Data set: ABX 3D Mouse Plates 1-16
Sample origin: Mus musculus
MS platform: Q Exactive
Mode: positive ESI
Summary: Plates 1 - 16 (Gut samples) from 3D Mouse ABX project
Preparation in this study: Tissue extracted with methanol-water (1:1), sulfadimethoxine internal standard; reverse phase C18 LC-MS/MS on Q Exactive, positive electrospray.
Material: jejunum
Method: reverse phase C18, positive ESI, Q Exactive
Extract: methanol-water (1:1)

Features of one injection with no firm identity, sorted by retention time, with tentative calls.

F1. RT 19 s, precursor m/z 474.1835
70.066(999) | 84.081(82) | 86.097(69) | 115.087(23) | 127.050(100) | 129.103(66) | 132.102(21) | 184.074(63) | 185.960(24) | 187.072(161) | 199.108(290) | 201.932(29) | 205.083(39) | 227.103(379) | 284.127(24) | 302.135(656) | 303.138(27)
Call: Fragments with one fitting formula: 129.103 C6H13N2O+, 127.050 C5H7N2O2+, 86.097 C5H12N+, 84.081 C5H10N+, 70.066 C4H8N+. Possible markers: 70.066 (proline immonium). Formula candidates: C18H28N5O10+ (93% of fragment height). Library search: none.

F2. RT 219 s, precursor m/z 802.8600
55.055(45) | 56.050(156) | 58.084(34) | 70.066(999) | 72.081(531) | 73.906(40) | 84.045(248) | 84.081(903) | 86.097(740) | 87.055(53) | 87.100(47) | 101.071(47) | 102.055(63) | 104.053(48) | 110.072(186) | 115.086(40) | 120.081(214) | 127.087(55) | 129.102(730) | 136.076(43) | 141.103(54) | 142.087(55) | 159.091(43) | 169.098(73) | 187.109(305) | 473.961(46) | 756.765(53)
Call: Fragments with one fitting formula: 142.087 C7H12NO2+, 141.103 C7H13N2O+, 129.102 C6H13N2O+, 127.087 C6H11N2O+, 120.081 C8H10N+, 110.072 C5H8N3+, 102.055 C4H8NO2+, 87.055 C3H7N2O+, 86.097 C5H12N+, 84.081 C5H10N+, 84.045 C4H6NO+, 72.081 C4H10N+, 70.066 C4H8N+, 56.050 C3H6N+. Possible markers: 120.081 (phenylalanine immonium), 110.072 (histidine immonium), 86.097 (leucine or isoleucine immonium). No confident formula. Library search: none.

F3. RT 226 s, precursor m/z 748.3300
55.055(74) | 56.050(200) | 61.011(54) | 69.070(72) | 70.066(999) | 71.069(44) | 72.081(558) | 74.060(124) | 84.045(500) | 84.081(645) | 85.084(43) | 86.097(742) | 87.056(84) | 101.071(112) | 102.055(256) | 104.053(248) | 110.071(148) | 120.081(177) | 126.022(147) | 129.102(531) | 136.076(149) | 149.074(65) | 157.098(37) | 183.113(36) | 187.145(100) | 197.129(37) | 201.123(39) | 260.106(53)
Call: Fragments with one fitting formula: 136.076 C8H10NO+, 129.102 C6H13N2O+, 120.081 C8H10N+, 110.071 C5H8N3+, 102.055 C4H8NO2+, 101.071 C4H9N2O+, 87.056 C3H7N2O+, 86.097 C5H12N+, 84.081 C5H10N+, 84.045 C4H6NO+, 74.060 C3H8NO+, 72.081 C4H10N+, 70.066 C4H8N+, 69.070 C5H9+, 56.050 C3H6N+, 55.055 C4H7+. Possible markers: 120.081 (phenylalanine immonium), 86.097 (leucine or isoleucine immonium), 84.081 (lysine or pipecolate immonium). No confident formula. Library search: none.

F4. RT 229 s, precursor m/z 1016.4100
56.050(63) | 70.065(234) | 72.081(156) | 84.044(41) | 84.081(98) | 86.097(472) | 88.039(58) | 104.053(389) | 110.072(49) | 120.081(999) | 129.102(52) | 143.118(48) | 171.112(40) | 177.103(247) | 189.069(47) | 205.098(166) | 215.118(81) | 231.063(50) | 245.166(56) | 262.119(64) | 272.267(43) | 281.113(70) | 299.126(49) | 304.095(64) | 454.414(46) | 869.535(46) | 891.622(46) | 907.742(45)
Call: Fragments with one fitting formula: 120.081 C8H10N+, 88.039 C3H6NO2+, 86.097 C5H12N+, 84.081 C5H10N+, 72.081 C4H10N+, 70.065 C4H8N+, 56.050 C3H6N+. Possible markers: 120.081 (phenylalanine immonium), 86.097 (leucine or isoleucine immonium), 70.065 (proline immonium). No confident formula. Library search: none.

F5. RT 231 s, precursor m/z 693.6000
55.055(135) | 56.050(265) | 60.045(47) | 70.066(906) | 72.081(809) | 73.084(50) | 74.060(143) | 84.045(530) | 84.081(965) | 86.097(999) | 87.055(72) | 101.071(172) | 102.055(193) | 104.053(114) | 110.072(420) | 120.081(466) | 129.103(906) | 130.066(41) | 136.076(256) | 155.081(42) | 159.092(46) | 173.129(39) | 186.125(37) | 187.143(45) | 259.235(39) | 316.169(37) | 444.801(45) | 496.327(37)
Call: Fragments with one fitting formula: 136.076 C8H10NO+, 129.103 C6H13N2O+, 120.081 C8H10N+, 110.072 C5H8N3+, 102.055 C4H8NO2+, 101.071 C4H9N2O+, 87.055 C3H7N2O+, 86.097 C5H12N+, 84.081 C5H10N+, 84.045 C4H6NO+, 74.060 C3H8NO+, 72.081 C4H10N+, 70.066 C4H8N+, 56.050 C3H6N+, 55.055 C4H7+. Possible markers: 136.076 (tyrosine immonium), 120.081 (phenylalanine immonium), 110.072 (histidine immonium). Formula candidates: C38H81N2O8+ (87% of fragment height). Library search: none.

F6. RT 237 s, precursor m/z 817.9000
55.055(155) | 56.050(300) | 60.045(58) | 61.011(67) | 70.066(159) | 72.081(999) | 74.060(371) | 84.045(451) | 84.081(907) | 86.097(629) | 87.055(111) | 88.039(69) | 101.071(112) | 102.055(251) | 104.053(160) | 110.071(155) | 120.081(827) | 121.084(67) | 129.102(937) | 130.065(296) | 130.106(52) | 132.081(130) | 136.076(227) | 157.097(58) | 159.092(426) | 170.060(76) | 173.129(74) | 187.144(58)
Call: Fragments with one fitting formula: 173.129 C8H17N2O2+, 159.092 C10H11N2+, 136.076 C8H10NO+, 132.081 C9H10N+, 130.065 C9H8N+, 129.102 C6H13N2O+, 120.081 C8H10N+, 110.071 C5H8N3+, 102.055 C4H8NO2+, 101.071 C4H9N2O+, 88.039 C3H6NO2+, 87.055 C3H7N2O+, 86.097 C5H12N+, 84.081 C5H10N+, 84.045 C4H6NO+, 74.060 C3H8NO+, 72.081 C4H10N+, 70.066 C4H8N+, 60.045 C2H6NO+, 56.050 C3H6N+, 55.055 C4H7+. Possible markers: 159.092 (tryptophan immonium), 136.076 (tyrosine immonium), 130.065 (indole methylene). No confident formula. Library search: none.

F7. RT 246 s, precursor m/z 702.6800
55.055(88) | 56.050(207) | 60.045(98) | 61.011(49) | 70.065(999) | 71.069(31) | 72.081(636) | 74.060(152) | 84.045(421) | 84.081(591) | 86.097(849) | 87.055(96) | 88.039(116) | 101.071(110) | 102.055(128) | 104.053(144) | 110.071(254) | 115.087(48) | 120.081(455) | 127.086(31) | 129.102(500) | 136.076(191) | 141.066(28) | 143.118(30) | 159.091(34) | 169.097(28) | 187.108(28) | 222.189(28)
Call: Fragments with one fitting formula: 136.076 C8H10NO+, 129.102 C6H13N2O+, 120.081 C8H10N+, 110.071 C5H8N3+, 102.055 C4H8NO2+, 101.071 C4H9N2O+, 88.039 C3H6NO2+, 87.055 C3H7N2O+, 86.097 C5H12N+, 84.081 C5H10N+, 84.045 C4H6NO+, 74.060 C3H8NO+, 72.081 C4H10N+, 70.065 C4H8N+, 60.045 C2H6NO+, 56.050 C3H6N+, 55.055 C4H7+. Possible markers: 136.076 (tyrosine immonium), 120.081 (phenylalanine immonium), 110.071 (histidine immonium). No confident formula. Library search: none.

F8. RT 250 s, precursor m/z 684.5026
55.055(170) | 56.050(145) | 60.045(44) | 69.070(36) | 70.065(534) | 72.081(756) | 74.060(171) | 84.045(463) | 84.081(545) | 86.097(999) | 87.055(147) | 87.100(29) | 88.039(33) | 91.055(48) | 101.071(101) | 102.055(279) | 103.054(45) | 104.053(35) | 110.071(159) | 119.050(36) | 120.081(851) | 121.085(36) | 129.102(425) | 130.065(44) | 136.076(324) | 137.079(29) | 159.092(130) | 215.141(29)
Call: Fragments with one fitting formula: 159.092 C10H11N2+, 136.076 C8H10NO+, 129.102 C6H13N2O+, 120.081 C8H10N+, 110.071 C5H8N3+, 102.055 C4H8NO2+, 101.071 C4H9N2O+, 87.055 C3H7N2O+, 86.097 C5H12N+, 84.081 C5H10N+, 84.045 C4H6NO+, 74.060 C3H8NO+, 72.081 C4H10N+, 70.065 C4H8N+, 56.050 C3H6N+, 55.055 C4H7+. Possible markers: 136.076 (tyrosine immonium), 120.081 (phenylalanine immonium), 110.071 (histidine immonium). No confident formula. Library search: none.

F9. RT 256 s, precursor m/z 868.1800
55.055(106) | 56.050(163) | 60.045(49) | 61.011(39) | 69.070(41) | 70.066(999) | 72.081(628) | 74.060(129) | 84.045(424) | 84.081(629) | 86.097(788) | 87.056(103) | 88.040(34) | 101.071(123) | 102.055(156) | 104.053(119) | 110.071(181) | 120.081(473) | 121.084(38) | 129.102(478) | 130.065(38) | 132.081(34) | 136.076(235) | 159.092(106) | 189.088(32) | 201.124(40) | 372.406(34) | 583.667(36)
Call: Fragments with one fitting formula: 159.092 C10H11N2+, 136.076 C8H10NO+, 129.102 C6H13N2O+, 120.081 C8H10N+, 110.071 C5H8N3+, 102.055 C4H8NO2+, 101.071 C4H9N2O+, 87.056 C3H7N2O+, 86.097 C5H12N+, 84.081 C5H10N+, 84.045 C4H6NO+, 74.060 C3H8NO+, 72.081 C4H10N+, 70.066 C4H8N+, 56.050 C3H6N+, 55.055 C4H7+. Possible markers: 136.076 (tyrosine immonium), 120.081 (phenylalanine immonium), 110.071 (histidine immonium). No confident formula. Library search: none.

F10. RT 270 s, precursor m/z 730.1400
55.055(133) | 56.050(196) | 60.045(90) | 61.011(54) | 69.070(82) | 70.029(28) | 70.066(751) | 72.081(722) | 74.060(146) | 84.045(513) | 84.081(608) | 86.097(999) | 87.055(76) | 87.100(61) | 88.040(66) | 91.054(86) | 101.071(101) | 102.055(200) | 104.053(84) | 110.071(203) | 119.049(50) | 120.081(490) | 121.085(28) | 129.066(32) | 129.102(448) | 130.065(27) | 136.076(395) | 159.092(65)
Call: Fragments with one fitting formula: 159.092 C10H11N2+, 136.076 C8H10NO+, 129.102 C6H13N2O+, 120.081 C8H10N+, 110.071 C5H8N3+, 102.055 C4H8NO2+, 101.071 C4H9N2O+, 91.054 C7H7+, 88.040 C3H6NO2+, 87.055 C3H7N2O+, 86.097 C5H12N+, 84.081 C5H10N+, 84.045 C4H6NO+, 74.060 C3H8NO+, 72.081 C4H10N+, 70.066 C4H8N+, 69.070 C5H9+, 60.045 C2H6NO+, 56.050 C3H6N+, 55.055 C4H7+. Possible markers: 136.076 (tyrosine immonium), 120.081 (phenylalanine immonium), 110.071 (histidine immonium). No confident formula. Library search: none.

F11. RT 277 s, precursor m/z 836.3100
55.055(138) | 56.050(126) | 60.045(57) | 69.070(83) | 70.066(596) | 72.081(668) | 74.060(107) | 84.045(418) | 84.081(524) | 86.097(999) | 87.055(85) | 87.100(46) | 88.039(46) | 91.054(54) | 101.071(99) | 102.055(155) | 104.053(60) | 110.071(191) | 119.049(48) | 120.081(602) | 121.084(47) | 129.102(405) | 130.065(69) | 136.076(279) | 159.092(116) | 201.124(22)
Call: Fragments with one fitting formula: 159.092 C10H11N2+, 136.076 C8H10NO+, 130.065 C9H8N+, 120.081 C8H10N+, 110.071 C5H8N3+, 102.055 C4H8NO2+, 101.071 C4H9N2O+, 91.054 C7H7+, 87.055 C3H7N2O+, 86.097 C5H12N+, 84.081 C5H10N+, 84.045 C4H6NO+, 74.060 C3H8NO+, 72.081 C4H10N+, 70.066 C4H8N+, 69.070 C5H9+, 60.045 C2H6NO+, 56.050 C3H6N+, 55.055 C4H7+. Possible markers: 136.076 (tyrosine immonium), 120.081 (phenylalanine immonium), 110.071 (histidine immonium). No confident formula. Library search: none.

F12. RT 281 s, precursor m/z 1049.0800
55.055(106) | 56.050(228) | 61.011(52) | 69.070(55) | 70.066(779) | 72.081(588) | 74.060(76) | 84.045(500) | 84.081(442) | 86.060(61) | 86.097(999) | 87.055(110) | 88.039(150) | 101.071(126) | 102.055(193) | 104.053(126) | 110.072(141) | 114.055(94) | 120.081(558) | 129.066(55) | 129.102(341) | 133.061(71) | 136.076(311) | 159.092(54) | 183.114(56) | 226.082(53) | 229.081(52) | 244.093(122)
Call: Fragments with one fitting formula: 159.092 C10H11N2+, 136.076 C8H10NO+, 129.102 C6H13N2O+, 129.066 C5H9N2O2+, 120.081 C8H10N+, 114.055 C5H8NO2+, 110.072 C5H8N3+, 102.055 C4H8NO2+, 101.071 C4H9N2O+, 88.039 C3H6NO2+, 87.055 C3H7N2O+, 86.097 C5H12N+, 86.060 C4H8NO+, 84.081 C5H10N+, 84.045 C4H6NO+, 74.060 C3H8NO+, 72.081 C4H10N+, 70.066 C4H8N+, 69.070 C5H9+, 56.050 C3H6N+, 55.055 C4H7+. Possible markers: 136.076 (tyrosine immonium), 120.081 (phenylalanine immonium), 86.097 (leucine or isoleucine immonium). No confident formula. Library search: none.

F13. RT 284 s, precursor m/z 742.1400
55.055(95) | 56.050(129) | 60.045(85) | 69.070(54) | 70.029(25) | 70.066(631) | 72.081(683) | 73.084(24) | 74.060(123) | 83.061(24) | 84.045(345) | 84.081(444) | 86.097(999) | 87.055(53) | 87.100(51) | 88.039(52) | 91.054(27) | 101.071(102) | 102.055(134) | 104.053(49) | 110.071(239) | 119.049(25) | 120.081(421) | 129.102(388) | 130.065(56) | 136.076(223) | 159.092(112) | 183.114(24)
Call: Fragments with one fitting formula: 159.092 C10H11N2+, 136.076 C8H10NO+, 130.065 C9H8N+, 129.102 C6H13N2O+, 120.081 C8H10N+, 110.071 C5H8N3+, 102.055 C4H8NO2+, 101.071 C4H9N2O+, 88.039 C3H6NO2+, 87.055 C3H7N2O+, 86.097 C5H12N+, 84.081 C5H10N+, 84.045 C4H6NO+, 74.060 C3H8NO+, 72.081 C4H10N+, 70.066 C4H8N+, 69.070 C5H9+, 60.045 C2H6NO+, 56.050 C3H6N+, 55.055 C4H7+. Possible markers: 136.076 (tyrosine immonium), 120.081 (phenylalanine immonium), 110.071 (histidine immonium). No confident formula. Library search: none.

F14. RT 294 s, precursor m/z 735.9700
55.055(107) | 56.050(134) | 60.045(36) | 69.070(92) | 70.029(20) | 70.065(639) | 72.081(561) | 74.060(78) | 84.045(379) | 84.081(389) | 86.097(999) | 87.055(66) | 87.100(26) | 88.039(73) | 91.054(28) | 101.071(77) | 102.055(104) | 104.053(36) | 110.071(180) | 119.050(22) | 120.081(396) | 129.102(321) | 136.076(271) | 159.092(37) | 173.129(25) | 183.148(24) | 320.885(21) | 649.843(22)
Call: Fragments with one fitting formula: 136.076 C8H10NO+, 129.102 C6H13N2O+, 120.081 C8H10N+, 110.071 C5H8N3+, 102.055 C4H8NO2+, 101.071 C4H9N2O+, 88.039 C3H6NO2+, 87.055 C3H7N2O+, 86.097 C5H12N+, 84.081 C5H10N+, 84.045 C4H6NO+, 74.060 C3H8NO+, 72.081 C4H10N+, 70.065 C4H8N+, 69.070 C5H9+, 56.050 C3H6N+, 55.055 C4H7+. Possible markers: 136.076 (tyrosine immonium), 120.081 (phenylalanine immonium), 110.071 (histidine immonium). No confident formula. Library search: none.

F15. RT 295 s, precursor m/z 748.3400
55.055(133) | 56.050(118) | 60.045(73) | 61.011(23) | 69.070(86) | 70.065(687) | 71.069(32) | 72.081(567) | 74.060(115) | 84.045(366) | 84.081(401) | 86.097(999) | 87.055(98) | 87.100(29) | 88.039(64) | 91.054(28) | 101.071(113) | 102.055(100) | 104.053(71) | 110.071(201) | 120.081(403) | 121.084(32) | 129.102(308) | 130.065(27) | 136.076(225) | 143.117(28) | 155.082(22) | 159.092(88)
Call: Fragments with one fitting formula: 159.092 C10H11N2+, 136.076 C8H10NO+, 129.102 C6H13N2O+, 120.081 C8H10N+, 110.071 C5H8N3+, 102.055 C4H8NO2+, 101.071 C4H9N2O+, 88.039 C3H6NO2+, 87.055 C3H7N2O+, 86.097 C5H12N+, 84.081 C5H10N+, 84.045 C4H6NO+, 74.060 C3H8NO+, 72.081 C4H10N+, 70.065 C4H8N+, 69.070 C5H9+, 60.045 C2H6NO+, 56.050 C3H6N+, 55.055 C4H7+. Possible markers: 136.076 (tyrosine immonium), 120.081 (phenylalanine immonium), 110.071 (histidine immonium). No confident formula. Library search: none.

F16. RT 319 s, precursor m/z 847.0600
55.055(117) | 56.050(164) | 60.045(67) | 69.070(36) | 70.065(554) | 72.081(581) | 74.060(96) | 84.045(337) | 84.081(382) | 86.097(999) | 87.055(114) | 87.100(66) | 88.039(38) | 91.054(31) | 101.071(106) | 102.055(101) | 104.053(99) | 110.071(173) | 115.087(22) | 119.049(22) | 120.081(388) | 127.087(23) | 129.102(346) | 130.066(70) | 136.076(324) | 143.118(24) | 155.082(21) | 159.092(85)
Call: Fragments with one fitting formula: 159.092 C10H11N2+, 136.076 C8H10NO+, 130.066 C9H8N+, 129.102 C6H13N2O+, 120.081 C8H10N+, 110.071 C5H8N3+, 102.055 C4H8NO2+, 101.071 C4H9N2O+, 87.055 C3H7N2O+, 86.097 C5H12N+, 84.081 C5H10N+, 84.045 C4H6NO+, 74.060 C3H8NO+, 72.081 C4H10N+, 70.065 C4H8N+, 60.045 C2H6NO+, 56.050 C3H6N+, 55.055 C4H7+. Possible markers: 136.076 (tyrosine immonium), 120.081 (phenylalanine immonium), 110.071 (histidine immonium). No confident formula. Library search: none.

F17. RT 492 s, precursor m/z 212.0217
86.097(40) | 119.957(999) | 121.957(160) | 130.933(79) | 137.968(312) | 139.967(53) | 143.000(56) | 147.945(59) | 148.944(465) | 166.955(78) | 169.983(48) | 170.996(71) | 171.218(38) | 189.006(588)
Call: Reads as inorganic or metal-containing ion.

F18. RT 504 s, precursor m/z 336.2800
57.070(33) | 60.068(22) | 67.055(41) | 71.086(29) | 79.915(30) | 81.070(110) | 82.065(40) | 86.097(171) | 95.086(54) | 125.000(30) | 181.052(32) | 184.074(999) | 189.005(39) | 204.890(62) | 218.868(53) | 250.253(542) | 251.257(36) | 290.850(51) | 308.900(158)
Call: Fragments with one fitting formula: 95.086 C7H11+, 86.097 C5H12N+, 81.070 C6H9+. No confident formula. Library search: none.
